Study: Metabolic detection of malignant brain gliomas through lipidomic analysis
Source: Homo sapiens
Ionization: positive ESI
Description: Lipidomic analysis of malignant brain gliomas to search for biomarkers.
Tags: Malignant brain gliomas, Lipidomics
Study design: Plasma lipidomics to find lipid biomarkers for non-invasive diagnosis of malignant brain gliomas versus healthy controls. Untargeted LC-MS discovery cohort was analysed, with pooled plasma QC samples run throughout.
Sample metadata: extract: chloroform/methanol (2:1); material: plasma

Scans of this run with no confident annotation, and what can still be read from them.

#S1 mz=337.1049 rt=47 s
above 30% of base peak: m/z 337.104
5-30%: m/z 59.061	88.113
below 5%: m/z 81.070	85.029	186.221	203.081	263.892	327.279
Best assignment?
Composition C15H22KO6+; not identified further. This ion alone may not settle the call.

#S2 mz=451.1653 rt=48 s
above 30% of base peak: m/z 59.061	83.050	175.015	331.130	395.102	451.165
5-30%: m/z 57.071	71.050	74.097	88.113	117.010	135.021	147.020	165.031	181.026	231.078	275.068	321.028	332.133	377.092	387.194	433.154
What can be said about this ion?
Small ions: 88.113 C5H14N+, 83.050 C5H7O+, 74.097 C4H12N+, 71.050 C4H7O+, 59.061 C2H7N2+, 57.071 C4H9+. Tentative formulas, best first: C21H28N2O7P+ (score 0.11, explains 97%).

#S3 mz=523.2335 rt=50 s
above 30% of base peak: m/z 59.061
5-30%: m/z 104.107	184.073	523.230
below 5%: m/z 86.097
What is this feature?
Tentative composition C22H41N2O8P2+. This ion alone may not settle the call.
Peak formulas, by exact mass: m/z 59.061 C2H7N2+; m/z 86.097 C5H12N+; m/z 104.107 C5H14NO+; m/z 523.230 C22H41N2O8P2+ precursor

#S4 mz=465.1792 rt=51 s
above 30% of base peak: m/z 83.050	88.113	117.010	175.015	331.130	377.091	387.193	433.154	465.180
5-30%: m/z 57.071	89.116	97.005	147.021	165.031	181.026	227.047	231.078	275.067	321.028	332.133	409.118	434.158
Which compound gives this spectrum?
Tentative composition C20H35O8P2+. This ion alone may not settle the call.
Peak formulas, by exact mass: m/z 57.071 C4H9+; m/z 83.050 C5H7O+; m/z 97.005 CH6O3P+; m/z 147.021 C5H8O3P+; m/z 165.031 C5H10O4P+; m/z 175.015 C6H8O4P+; m/z 181.026 C5H10O5P+; m/z 227.047 C10H12O4P+; m/z 231.078 C10H16O4P+; m/z 321.028 C11H15O7P2+; m/z 377.091 C15H23O7P2+ (C5H12O lost); m/z 409.118 C16H27O8P2+ (C4H8 lost); m/z 433.154 C19H31O7P2+ (CH4O lost); m/z 465.180 C20H35O8P2+ precursor

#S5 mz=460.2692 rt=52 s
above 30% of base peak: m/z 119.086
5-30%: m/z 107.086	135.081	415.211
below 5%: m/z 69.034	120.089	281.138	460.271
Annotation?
Precursor loses C2H7N to 415.211. Tentative formulas, best first: C26H38NO6+ (score 0.62, explains 90%). Assuming C26H38NO6+: assigned ions: 415.211 C24H31O6+, 281.138 C15H21O5+, 135.081 C9H11O+, 119.086 C9H11+, 107.086 C8H11+, 69.034 C4H5O+. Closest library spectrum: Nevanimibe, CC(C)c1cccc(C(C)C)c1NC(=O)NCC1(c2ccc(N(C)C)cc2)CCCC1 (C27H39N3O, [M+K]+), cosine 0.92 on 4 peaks; too weak to name it.

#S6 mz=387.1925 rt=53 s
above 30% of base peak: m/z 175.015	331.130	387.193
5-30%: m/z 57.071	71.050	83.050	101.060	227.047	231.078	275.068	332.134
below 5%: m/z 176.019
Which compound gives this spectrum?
Tentative composition C21H27N2O5+.
Peak formulas, by exact mass: m/z 57.071 C4H9+; m/z 71.050 C4H7O+; m/z 83.050 C5H7O+; m/z 101.060 C5H9O2+; m/z 227.047 C12H7N2O3+; m/z 231.078 C12H11N2O3+; m/z 275.068 C13H11N2O5+; m/z 331.130 C17H19N2O5+ (C4H8 lost); m/z 387.193 C21H27N2O5+ precursor

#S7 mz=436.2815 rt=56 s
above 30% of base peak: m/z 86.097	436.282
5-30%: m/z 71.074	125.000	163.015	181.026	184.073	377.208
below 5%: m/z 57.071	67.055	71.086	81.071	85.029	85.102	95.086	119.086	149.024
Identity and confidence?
Tentatively the lipid LPC 13:0 (C21H44NO7P, [M+H-H2O]+). This ion alone may not settle the call.
Peak formulas, by exact mass: m/z 57.071 C4H9+; m/z 71.086 C5H11+; m/z 85.029 C4H5O2+; m/z 86.097 C5H12N+; m/z 95.086 C7H11+; m/z 119.086 C9H11+; m/z 125.000 C2H6O4P+; m/z 149.024 C8H5O3+; m/z 163.015 C5H8O4P+; m/z 181.026 C5H10O5P+; m/z 377.208 C18H34O6P+ (C3H9N lost); m/z 436.282 C21H43NO6P+ precursor

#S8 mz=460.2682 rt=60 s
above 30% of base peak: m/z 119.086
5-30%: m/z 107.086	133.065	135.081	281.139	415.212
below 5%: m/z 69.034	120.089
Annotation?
Precursor loses C2H7N to 415.212. Tentative formulas, best first: C26H38NO6+ (score 0.61, explains 88%). Assuming C26H38NO6+: assigned ions: 415.212 C24H31O6+, 281.139 C15H21O5+, 135.081 C9H11O+, 133.065 C9H9O+, 119.086 C9H11+, 107.086 C8H11+.
